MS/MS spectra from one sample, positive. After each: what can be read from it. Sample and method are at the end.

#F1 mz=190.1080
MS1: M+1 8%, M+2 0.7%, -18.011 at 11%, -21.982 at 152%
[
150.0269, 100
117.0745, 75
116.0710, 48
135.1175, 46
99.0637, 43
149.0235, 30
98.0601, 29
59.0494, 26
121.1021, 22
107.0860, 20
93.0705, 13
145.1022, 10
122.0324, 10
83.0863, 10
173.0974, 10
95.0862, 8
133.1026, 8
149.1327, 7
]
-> Ion formula probably C8H16NO4+. Much of the strong signal is not assigned to this ion. Eluted at 25.1 min. Collision energy 40.

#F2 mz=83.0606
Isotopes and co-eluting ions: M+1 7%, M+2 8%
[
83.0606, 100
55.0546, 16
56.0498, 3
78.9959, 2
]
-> C4H7N2+; most likely C4H6N2 as [M+H]+. No structure assigned. Eluted at 25.1 min. Collision energy 40.

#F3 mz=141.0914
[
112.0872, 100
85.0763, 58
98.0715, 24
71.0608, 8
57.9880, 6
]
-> C8H13O2+; most likely C8H12O2 as [M+H]+. No structure assigned. The spectrum may be mixed. Eluted at 25.1 min. Collision energy 40.

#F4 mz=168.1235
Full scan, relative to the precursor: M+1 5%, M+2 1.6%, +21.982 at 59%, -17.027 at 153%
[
89.0600, 100 "C4H9O2+ loss of C2H9NO2"
151.0968, 58 "C6H15O4+ loss of NH3"
133.0862, 12 "C6H13O3+ loss of H2O + NH3"
123.0114, 9
98.0602, 6
76.9837, 2
]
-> [M+NH4]+ of C6H14O4; a weak lead is Triethylene glycol, OCCOCCOCCO or something close to it. (p = 0.52). Eluted at 25.1 min. Collision energy 40.
Chance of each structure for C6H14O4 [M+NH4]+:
- Triethylene glycol, OCCOCCOCCO, p=0.49
- not listed, p=0.51

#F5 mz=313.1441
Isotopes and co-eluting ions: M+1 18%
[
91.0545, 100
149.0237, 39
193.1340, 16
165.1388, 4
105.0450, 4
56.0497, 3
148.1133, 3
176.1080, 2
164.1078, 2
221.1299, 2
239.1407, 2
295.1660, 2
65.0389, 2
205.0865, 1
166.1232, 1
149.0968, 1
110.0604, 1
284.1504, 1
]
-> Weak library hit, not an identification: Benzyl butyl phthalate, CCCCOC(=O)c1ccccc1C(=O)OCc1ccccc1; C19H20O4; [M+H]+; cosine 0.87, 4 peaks. No formula scored well. Small ions: 91.0545 C7H7+. Eluted at 25.1 min. Collision energy 40.

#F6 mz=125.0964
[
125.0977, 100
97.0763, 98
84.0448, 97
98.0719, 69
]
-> Ion formula probably C8H13O+. The spectrum may be mixed. Eluted at 25.1 min. Collision energy 40.

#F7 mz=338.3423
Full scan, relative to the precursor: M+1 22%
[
338.3425, 100 "C22H44NO+ (precursor)"
69.0702, 30 "C5H9+"
83.0858, 24 "C6H11+"
321.3162, 22 "C22H41O+ loss of NH3"
97.1015, 20 "C7H13+"
57.0703, 19 "C4H9+"
95.0858, 14 "C7H11+"
303.3053, 14 "C22H39+ loss of H2O + NH3"
81.0701, 13 "C6H9+"
55.0547, 11 "C4H7+"
71.0859, 11 "C5H11+"
135.1170, 9 "C10H15+"
111.1172, 9 "C8H15+"
109.1015, 8 "C8H13+"
100.0760, 8 "C5H10NO+"
121.1015, 8 "C9H13+"
114.0916, 8 "C6H12NO+"
93.0703, 7 "C7H9+"
]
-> C22H44NO+; most likely C22H43NO as [M+H]+. No structure assigned. Class: Fatty Acyls. (p = 0.94). Eluted at 25.1 min. Collision energy 40.

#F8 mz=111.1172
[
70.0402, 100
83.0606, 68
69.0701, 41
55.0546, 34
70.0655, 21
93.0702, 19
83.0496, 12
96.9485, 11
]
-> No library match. No formula scored well. Precursor loses C3H6 to 69.0701, C4H8 to 55.0546. Small ions: 69.0701 C5H9+, 55.0546 C4H7+. The spectrum may be mixed. Eluted at 25.1 min. Collision energy 40.

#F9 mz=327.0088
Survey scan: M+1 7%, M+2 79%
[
98.9845, 100
174.9926, 18
89.0600, 8
133.0861, 5
57.0702, 5 "C4H9+"
251.0007, 4
309.1609, 4
153.0699, 4
186.2219, 4
233.0362, 4
152.0626, 2
251.0472, 2
116.9956, 2
95.0493, 2
304.2169, 2
89.0945, 2
150.0589, 2
78.9588, 2
]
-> Ion formula probably C9H19Cl3O4P+. (p = 0.88). Eluted at 25.1 min. Collision energy 40.
Chance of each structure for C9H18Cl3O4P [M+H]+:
- Tris(1-chloro-2-propyl)phosphate, CC(CCl)OP(=O)(OC(C)CCl)OC(C)CCl, p=0.30
- Tris(2-chloropropyl) phosphate, CC(Cl)COP(=O)(OCC(C)Cl)OCC(C)Cl, p=0.04
- not listed, p=0.66

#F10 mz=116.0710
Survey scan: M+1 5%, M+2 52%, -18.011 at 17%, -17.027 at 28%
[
116.0708, 100 "C5H10NO2+ (precursor)"
70.0654, 93 "C4H8N+ loss of CH2O2"
88.0761, 61 "C4H10NO+ loss of CO"
72.0810, 54 "C4H10N+ loss of CO2"
74.9277, 50
85.0287, 43 "C4H5O2+ loss of CH5N"
74.9376, 39
]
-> Composition C5H10NO2+; not identified further. Class: Carboxylic acids and derivatives. (p = 1.00). Eluted at 25.1 min. Collision energy 40.
Chance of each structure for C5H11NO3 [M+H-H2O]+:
- NC(CCCO)C(=O)O, p=0.20
- N-Lactoyl ethanolamine, CC(O)C(=O)NCCO, p=0.03
- not listed, p=0.77

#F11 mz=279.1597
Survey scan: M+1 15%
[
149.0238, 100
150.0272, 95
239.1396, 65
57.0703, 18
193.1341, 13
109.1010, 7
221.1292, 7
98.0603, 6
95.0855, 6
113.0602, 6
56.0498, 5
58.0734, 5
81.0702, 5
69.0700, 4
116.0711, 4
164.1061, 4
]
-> C16H23O4+; most likely C16H22O4 as [M+H]+. No structure assigned. Much of the strong signal is not assigned to this ion. Eluted at 25.1 min. Collision energy 40.

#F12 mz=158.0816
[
102.0916, 100 "C5H12NO+ loss of C2O2"
112.0760, 69 "C6H10NO+ loss of CH2O2"
158.0815, 49 "C7H12NO3+ (precursor)"
57.0701, 34 "C4H9+"
58.0655, 32 "C3H8N+"
116.9624, 16
95.0858, 11
134.9726, 10
140.0711, 8 "C7H10NO2+ loss of H2O"
75.9354, 8
84.0812, 7 "C5H10N+ loss of C2H2O3"
123.1169, 7
69.0337, 6 "C4H5O+ loss of C3H7NO2"
85.0645, 5 "C5H9O+ loss of C2H3NO2"
93.9463, 5
141.0914, 4
140.1429, 4
117.9594, 4
]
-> C7H12NO3+; most likely C7H11NO3 as [M+H]+. No structure assigned. (p = 0.78) The spectrum may be mixed. Eluted at 25.1 min. Collision energy 40.

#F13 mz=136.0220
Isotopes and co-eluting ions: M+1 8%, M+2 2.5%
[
136.0219, 100 "C7H6NS+ (precursor)"
109.0108, 6 "C6H5S+ loss of HCN"
126.9746, 1
]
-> Composition C7H6NS+; not identified further. This scan alone may not settle the call. (p = 0.90). Eluted at 25.1 min. Collision energy 40.

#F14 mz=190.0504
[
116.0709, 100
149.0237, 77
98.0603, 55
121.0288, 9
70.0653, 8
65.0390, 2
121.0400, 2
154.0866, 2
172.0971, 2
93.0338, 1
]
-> Ion formula probably C10H8NO3+. The spectrum may be mixed. Eluted at 25.1 min. Collision energy 40.

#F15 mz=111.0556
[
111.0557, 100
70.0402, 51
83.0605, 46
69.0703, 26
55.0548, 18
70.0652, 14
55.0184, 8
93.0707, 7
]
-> C5H7N2O+; most likely C5H6N2O as [M+H]+. No structure assigned. The spectrum may be mixed. Eluted at 25.1 min. Collision energy 40.

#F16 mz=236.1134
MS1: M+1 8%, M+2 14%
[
159.0651, 100 "C7H11O4+ loss of C2H7NO2"
146.9891, 42
219.1136, 29
57.0703, 21 "C4H9+"
]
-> [M+NH4]+ of C9H14O6; a weak lead is triacetin, CC(=O)OCC(COC(C)=O)OC(C)=O or something close to it. (p = 0.52). Eluted at 25.1 min. Collision energy 40.
Chance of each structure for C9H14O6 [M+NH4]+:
- triacetin, CC(=O)OCC(COC(C)=O)OC(C)=O, p=0.41
- not listed, p=0.59

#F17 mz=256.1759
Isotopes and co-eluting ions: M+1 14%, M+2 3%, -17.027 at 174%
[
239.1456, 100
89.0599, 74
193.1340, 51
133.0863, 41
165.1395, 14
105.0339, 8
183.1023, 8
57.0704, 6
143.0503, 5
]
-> Ion formula probably C10H26NO6+. This spectrum alone may not be enough to confirm it. Eluted at 25.1 min. Collision energy 40.

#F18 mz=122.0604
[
122.0604, 100 "C7H8NO+ (precursor)"
104.0707, 18
95.0493, 16 "C6H7O+ loss of HCN"
56.0499, 12 "C3H6N+ loss of C4H2O"
107.0730, 10
57.0339, 9 "C3H5O+ loss of C4H3N"
]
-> C7H8NO+; most likely C7H7NO as [M+H]+. No structure assigned. (p = 0.87) The spectrum may be mixed. Eluted at 25.1 min. Collision energy 40.
Chance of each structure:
- Benzamide, NC(=O)c1ccccc1 as [M+H]+, p=0.19
- 4-[amino(hydroxy)methyl]phenol, NC(O)c1ccc(O)cc1 as [M+H-H2O]+, p=0.06
- not listed, p=0.75

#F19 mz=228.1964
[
210.1128, 100
95.0859, 92 "C7H11+"
182.1175, 53
109.1015, 49 "C8H13+"
175.1485, 46 "C13H19+ loss of 2 H2O + NH3"
67.0545, 46 "C5H7+"
81.0702, 43 "C6H9+"
83.0857, 27 "C6H11+"
69.0339, 27 "C4H5O+"
55.0546, 24 "C4H7+"
93.0697, 21 "C7H9+"
97.1018, 19 "C7H13+"
228.1982, 17 "C13H26NO2+ (precursor)"
211.1687, 17
69.0698, 16 "C5H9+"
119.0856, 16 "C9H11+"
133.1009, 15 "C10H13+ loss of C3H13NO2"
112.0761, 14 "C6H10NO+"
]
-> C13H26NO2+; most likely C13H25NO2 as [M+H]+. No structure assigned. (p = 0.78) The spectrum may be mixed. Eluted at 25.2 min. Collision energy 40.

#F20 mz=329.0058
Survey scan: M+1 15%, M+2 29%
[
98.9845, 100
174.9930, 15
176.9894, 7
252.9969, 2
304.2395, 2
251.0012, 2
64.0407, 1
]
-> Ion formula probably C9H19Cl3O4P+. What was isolated is the M+2 isotope of that ion. (p = 0.86). Eluted at 25.2 min. Collision energy 40.

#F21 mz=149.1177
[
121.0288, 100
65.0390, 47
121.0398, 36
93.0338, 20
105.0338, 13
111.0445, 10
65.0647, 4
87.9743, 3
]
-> Ion formula probably C7H17O3+. The spectrum may be mixed. Eluted at 25.2 min. Collision energy 40.

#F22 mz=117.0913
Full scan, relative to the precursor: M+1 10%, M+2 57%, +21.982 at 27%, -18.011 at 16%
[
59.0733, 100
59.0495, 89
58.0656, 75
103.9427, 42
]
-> Composition C6H13O2+; not identified further. Possibly formed in the source. Much of the strong signal is not assigned to this ion. Eluted at 25.2 min. Collision energy 40.

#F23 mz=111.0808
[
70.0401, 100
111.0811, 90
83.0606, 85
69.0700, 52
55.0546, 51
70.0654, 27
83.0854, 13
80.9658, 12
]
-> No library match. No formula scored well. Precursor loses C2H2O to 69.0700. Small ions: 83.0854 C6H11+, 83.0606 C4H7N2+, 70.0654 C4H8N+, 70.0401 C2H4N3+, 69.0700 C5H9+, 55.0546 C4H7+. The spectrum may be mixed. Eluted at 25.2 min. Collision energy 40.

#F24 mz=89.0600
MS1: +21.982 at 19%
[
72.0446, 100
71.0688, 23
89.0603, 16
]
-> Ion formula probably C4H9O2+. Eluted at 25.2 min. Collision energy 40.

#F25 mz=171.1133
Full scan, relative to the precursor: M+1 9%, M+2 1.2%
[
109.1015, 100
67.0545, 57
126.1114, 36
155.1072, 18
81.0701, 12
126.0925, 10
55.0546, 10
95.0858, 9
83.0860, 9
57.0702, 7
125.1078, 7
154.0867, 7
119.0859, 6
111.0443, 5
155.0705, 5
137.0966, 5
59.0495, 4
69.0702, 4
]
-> Composition C8H15N2O2+; not identified further. Eluted at 25.2 min. Collision energy 40.

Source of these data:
Instrument: Thermo Q Exactive HF-X Orbitrap
Method: positive ion data-dependent MS/MS
Run type: pooled QC
This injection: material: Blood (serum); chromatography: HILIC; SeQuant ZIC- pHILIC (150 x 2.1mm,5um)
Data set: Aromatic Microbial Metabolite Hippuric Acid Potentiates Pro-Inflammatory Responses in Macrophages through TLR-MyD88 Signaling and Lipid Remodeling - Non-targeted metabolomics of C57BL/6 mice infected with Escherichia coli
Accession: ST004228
